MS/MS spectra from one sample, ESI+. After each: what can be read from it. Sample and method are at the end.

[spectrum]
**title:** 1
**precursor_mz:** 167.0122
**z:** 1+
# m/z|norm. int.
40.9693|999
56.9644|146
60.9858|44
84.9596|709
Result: Reads as inorganic or metal-containing ion. Confidence 0.80. RT 21 s.

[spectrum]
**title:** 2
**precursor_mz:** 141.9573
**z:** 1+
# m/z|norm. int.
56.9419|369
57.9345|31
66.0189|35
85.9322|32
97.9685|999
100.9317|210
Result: Reads as inorganic or metal-containing ion. Confidence 0.80. RT 59 s.

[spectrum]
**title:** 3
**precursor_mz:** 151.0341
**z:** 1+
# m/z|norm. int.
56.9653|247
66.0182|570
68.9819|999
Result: Reads as inorganic or metal-containing ion. This scan alone may not settle the call. Confidence 0.72. RT 61 s.

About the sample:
Organism: Phaeobacter piscinae
Instrument: 6540 Q-TOF LC/MS
Study design: Phaeobacter piscinae S26 wild type was compared with a TDA-deficient tdaB deletion mutant grown stagnant in IOCG medium. Metabolomes were sampled at 17 h (exponential) and 72 h (stationary) to see how loss of TDA changes the secondary metabolome.
This injection: strain: S26; genome: PRJNA266107; time: 17 h
Title: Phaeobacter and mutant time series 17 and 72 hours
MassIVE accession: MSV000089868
